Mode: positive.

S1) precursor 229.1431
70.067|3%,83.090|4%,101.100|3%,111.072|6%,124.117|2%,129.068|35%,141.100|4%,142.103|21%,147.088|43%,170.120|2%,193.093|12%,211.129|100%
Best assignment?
Tentative composition C12H21O4+. This scan alone may not settle the call. Much of the strong signal is not assigned to this ion. It comes off at 263 s.

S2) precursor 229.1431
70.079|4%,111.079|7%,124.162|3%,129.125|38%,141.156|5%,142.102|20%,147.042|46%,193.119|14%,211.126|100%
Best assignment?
Tentative composition C12H21O4+. This scan alone may not settle the call. Much of the strong signal is not assigned to this ion. It comes off at 267 s.

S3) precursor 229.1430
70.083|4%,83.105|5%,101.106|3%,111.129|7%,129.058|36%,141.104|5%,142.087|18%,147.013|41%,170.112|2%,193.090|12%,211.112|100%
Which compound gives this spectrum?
Tentative composition C12H21O4+. This scan alone may not settle the call. Much of the strong signal is not assigned to this ion. It comes off at 269 s.

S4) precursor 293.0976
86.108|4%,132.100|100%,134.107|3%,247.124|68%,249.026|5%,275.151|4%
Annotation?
Tentative composition C10H17N2O8+. This ion alone may not settle the call. It comes off at 272 s.

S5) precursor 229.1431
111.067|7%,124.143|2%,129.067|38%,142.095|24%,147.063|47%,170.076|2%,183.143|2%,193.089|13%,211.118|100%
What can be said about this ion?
Composition C12H21O4+; not identified further. This scan alone may not settle the call. Much of the strong signal is not assigned to this ion. It comes off at 258 s.

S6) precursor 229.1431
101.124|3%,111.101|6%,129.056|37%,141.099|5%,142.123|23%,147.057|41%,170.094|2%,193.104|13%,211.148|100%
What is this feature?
Tentative composition C12H21O4+. This scan alone may not settle the call. Much of the strong signal is not assigned to this ion. It comes off at 260 s.

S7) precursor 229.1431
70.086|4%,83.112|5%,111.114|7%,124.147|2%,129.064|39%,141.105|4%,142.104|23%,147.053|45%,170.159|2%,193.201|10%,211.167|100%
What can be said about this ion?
Tentative composition C12H21O4+. This scan alone may not settle the call. Much of the strong signal is not assigned to this ion. It comes off at 262 s.

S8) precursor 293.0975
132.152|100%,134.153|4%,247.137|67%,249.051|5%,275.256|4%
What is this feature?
Tentative composition C10H17N2O8+. This ion alone may not settle the call. Much of the strong signal is not assigned to this ion. It comes off at 273 s.

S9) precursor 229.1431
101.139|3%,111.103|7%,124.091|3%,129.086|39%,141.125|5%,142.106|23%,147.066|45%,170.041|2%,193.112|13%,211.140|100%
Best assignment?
Tentative composition C12H21O4+. This scan alone may not settle the call. Much of the strong signal is not assigned to this ion. It comes off at 266 s.

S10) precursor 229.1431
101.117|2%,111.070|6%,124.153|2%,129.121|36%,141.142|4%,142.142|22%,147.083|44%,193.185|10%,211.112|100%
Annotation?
Tentative composition C12H21O4+. This scan alone may not settle the call. Much of the strong signal is not assigned to this ion. It comes off at 253 s.

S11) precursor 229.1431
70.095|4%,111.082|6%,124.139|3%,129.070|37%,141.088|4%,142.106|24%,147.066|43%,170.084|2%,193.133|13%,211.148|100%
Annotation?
Composition C12H21O4+; not identified further. This scan alone may not settle the call. Much of the strong signal is not assigned to this ion. It comes off at 265 s.

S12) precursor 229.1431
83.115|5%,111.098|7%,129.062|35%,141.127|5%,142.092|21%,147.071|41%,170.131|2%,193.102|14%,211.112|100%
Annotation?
Tentative composition C12H21O4+. This scan alone may not settle the call. Much of the strong signal is not assigned to this ion. It comes off at 268 s.

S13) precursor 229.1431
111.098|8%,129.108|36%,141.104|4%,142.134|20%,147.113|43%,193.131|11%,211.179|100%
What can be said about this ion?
Tentative composition C12H21O4+. This scan alone may not settle the call. Much of the strong signal is not assigned to this ion. It comes off at 256 s.

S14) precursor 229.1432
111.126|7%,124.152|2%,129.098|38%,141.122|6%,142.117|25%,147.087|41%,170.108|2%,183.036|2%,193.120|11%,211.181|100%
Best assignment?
Tentative composition C12H21O4+. This scan alone may not settle the call. Much of the strong signal is not assigned to this ion. It comes off at 261 s.

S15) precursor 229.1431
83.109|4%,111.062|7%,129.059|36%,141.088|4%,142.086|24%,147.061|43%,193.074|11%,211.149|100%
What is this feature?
Composition C12H21O4+; not identified further. This scan alone may not settle the call. Much of the strong signal is not assigned to this ion. It comes off at 257 s.

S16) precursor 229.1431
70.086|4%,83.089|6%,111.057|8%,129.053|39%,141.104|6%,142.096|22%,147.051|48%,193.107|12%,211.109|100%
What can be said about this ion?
Tentative composition C12H21O4+. This scan alone may not settle the call. Much of the strong signal is not assigned to this ion. It comes off at 270 s.

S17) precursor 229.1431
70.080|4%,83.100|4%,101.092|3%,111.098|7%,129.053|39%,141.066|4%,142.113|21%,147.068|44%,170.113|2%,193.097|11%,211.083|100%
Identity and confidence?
Composition C12H21O4+; not identified further. This scan alone may not settle the call. Much of the strong signal is not assigned to this ion. It comes off at 255 s.

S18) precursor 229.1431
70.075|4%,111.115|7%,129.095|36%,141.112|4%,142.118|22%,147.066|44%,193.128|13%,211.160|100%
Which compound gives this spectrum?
Composition C12H21O4+; not identified further. This scan alone may not settle the call. Much of the strong signal is not assigned to this ion. It comes off at 264 s.

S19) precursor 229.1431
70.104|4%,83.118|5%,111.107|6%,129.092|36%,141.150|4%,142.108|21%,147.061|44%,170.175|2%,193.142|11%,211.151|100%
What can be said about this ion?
Composition C12H21O4+; not identified further. This scan alone may not settle the call. Much of the strong signal is not assigned to this ion. It comes off at 271 s.

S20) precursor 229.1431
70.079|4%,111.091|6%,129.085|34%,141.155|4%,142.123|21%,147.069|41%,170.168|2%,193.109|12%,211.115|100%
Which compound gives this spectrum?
Composition C12H21O4+; not identified further. This scan alone may not settle the call. Much of the strong signal is not assigned to this ion. It comes off at 259 s.

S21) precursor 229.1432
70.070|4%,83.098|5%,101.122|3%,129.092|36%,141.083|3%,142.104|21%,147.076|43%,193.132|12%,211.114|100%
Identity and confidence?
Tentative composition C12H21O4+. This scan alone may not settle the call. Much of the strong signal is not assigned to this ion. It comes off at 272 s.

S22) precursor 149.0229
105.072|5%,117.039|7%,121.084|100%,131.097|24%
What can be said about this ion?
Tentative composition C8H5O3+. This scan alone may not settle the call. Much of the strong signal is not assigned to this ion. It comes off at 264 s.

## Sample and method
Species: Homo sapiens
MS platform: LTQ Orbitrap Velos (Thermo Scientific)
Material: maternal plasma
Project: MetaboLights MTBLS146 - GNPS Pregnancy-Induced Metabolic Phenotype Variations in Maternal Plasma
Tags: Homo sapiens
Accession: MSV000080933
